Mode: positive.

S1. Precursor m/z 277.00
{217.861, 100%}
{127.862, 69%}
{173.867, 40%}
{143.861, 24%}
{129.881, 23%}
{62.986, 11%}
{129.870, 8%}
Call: Reads as inorganic or metal-containing ion. Elutes at 2.2 min.

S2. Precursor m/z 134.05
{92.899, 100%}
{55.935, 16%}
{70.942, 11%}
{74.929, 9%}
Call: Reads as inorganic or metal-containing ion. This scan alone may not settle the call. Elutes at 2.2 min.

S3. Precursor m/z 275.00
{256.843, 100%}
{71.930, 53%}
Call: Reads as inorganic or metal-containing ion. This scan alone may not settle the call. Elutes at 2.2 min.

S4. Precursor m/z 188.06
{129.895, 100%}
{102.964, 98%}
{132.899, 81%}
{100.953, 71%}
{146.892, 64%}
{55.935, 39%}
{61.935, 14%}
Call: Reads as inorganic or metal-containing ion. This scan alone may not settle the call. Elutes at 2.1 min.

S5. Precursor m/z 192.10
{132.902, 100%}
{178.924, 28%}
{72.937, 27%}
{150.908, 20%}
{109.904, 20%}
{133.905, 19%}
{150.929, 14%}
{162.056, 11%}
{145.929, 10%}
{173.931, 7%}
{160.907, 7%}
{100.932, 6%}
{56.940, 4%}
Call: Reads as inorganic or metal-containing ion. Elutes at 2.2 min.

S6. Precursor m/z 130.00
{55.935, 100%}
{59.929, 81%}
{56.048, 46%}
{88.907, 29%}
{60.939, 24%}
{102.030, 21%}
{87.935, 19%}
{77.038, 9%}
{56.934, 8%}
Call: Reads as inorganic or metal-containing ion. Elutes at 2.1 min.

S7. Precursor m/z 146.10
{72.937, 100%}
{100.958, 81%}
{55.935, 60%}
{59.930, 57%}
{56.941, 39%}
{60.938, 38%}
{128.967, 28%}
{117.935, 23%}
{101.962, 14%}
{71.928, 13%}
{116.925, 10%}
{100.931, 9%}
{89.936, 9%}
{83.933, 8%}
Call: Reads as inorganic or metal-containing ion. Elutes at 2.2 min.

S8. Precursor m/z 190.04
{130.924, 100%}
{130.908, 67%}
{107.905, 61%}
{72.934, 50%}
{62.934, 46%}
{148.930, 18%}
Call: Reads as inorganic or metal-containing ion. Elutes at 2.1 min.

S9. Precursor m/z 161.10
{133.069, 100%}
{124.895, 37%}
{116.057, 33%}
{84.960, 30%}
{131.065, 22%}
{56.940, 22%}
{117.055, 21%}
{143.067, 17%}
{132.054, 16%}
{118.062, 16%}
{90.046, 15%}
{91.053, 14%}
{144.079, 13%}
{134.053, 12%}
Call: Reads as inorganic or metal-containing ion. This scan alone may not settle the call. Elutes at 2.2 min.

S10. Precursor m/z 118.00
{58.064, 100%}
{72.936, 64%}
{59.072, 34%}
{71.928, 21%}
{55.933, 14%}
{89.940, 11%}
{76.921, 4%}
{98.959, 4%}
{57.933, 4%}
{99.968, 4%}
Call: Reads as inorganic or metal-containing ion. Elutes at 2.2 min.

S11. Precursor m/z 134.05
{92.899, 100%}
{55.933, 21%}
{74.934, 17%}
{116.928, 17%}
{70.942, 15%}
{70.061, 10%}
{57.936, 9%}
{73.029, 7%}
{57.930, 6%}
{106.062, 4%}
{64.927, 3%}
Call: Reads as inorganic or metal-containing ion. Elutes at 2.1 min.

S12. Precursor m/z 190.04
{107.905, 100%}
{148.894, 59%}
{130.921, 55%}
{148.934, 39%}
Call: Reads as inorganic or metal-containing ion. This scan alone may not settle the call. Elutes at 2.2 min.

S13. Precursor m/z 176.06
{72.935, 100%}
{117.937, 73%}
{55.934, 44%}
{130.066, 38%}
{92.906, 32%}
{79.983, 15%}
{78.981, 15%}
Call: Reads as inorganic or metal-containing ion. This scan alone may not settle the call. Elutes at 2.1 min.

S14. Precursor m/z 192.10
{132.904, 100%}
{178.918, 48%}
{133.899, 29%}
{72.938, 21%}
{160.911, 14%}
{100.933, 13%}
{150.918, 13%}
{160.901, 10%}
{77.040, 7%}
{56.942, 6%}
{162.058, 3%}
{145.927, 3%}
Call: Reads as inorganic or metal-containing ion. Elutes at 2.1 min.

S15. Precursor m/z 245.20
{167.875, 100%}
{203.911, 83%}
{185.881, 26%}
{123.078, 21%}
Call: Reads as inorganic or metal-containing ion. This scan alone may not settle the call. Elutes at 2.2 min.

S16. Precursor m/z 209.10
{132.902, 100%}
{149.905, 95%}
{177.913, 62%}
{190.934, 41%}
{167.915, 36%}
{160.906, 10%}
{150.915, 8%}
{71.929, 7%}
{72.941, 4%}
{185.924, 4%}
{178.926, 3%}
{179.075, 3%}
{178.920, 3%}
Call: Reads as inorganic or metal-containing ion. Elutes at 2.2 min.

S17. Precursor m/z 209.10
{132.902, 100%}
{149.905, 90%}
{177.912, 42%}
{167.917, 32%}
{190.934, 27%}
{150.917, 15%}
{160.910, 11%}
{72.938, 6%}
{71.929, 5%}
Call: Reads as inorganic or metal-containing ion. Elutes at 2.2 min.

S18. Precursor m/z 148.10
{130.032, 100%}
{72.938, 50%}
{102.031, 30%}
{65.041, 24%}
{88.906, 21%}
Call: Reads as inorganic or metal-containing ion. This scan alone may not settle the call. The spectrum may be mixed. Elutes at 2.1 min.

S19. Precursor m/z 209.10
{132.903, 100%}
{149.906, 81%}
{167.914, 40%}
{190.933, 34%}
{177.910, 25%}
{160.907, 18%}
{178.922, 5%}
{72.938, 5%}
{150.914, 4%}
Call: Reads as inorganic or metal-containing ion. The spectrum may be mixed. Elutes at 2.1 min.

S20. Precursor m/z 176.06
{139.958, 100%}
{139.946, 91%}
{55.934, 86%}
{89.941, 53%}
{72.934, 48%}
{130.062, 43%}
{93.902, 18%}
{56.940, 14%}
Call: Reads as inorganic or metal-containing ion. This scan alone may not settle the call. Elutes at 2.2 min.

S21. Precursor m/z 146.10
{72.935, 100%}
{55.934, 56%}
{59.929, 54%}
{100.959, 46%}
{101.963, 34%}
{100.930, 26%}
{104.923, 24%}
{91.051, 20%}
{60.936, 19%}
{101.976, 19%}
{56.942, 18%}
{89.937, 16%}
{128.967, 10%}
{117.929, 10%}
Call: Reads as inorganic or metal-containing ion. Elutes at 2.1 min.

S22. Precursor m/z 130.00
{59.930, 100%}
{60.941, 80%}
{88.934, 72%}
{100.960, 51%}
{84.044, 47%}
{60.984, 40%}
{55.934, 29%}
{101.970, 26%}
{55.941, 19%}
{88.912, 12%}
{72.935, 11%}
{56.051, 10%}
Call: Reads as inorganic or metal-containing ion. This scan alone may not settle the call. Elutes at 2.2 min.

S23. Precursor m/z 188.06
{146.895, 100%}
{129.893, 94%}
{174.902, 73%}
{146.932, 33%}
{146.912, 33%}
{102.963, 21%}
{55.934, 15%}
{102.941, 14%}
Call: Reads as inorganic or metal-containing ion. Elutes at 2.2 min.

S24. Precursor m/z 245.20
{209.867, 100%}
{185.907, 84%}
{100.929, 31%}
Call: Reads as inorganic or metal-containing ion. This scan alone may not settle the call. Elutes at 2.2 min.

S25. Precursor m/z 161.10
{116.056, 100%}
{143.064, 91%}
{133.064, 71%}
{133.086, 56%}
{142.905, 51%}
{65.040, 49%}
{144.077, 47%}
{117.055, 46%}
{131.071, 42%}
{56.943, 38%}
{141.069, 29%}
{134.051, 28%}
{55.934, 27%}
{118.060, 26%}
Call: Reads as inorganic or metal-containing ion. This scan alone may not settle the call. Elutes at 2.1 min.

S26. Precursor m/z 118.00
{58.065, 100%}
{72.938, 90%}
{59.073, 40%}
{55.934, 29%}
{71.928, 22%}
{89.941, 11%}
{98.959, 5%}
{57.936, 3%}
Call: Reads as inorganic or metal-containing ion. Elutes at 2.1 min.

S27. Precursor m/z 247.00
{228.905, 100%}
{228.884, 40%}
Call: Reads as inorganic or metal-containing ion. This scan alone may not settle the call. Elutes at 2.2 min.

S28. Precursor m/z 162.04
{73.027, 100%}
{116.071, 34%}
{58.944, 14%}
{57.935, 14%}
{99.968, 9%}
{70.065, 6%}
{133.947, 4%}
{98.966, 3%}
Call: No confident match or formula. Elutes at 2.2 min.

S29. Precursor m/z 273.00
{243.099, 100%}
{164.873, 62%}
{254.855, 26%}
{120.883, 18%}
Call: Reads as inorganic or metal-containing ion. This scan alone may not settle the call. Elutes at 2.2 min.

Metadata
MS platform: ABI Sciex 5600 TripleTOF
Run type: standard
Run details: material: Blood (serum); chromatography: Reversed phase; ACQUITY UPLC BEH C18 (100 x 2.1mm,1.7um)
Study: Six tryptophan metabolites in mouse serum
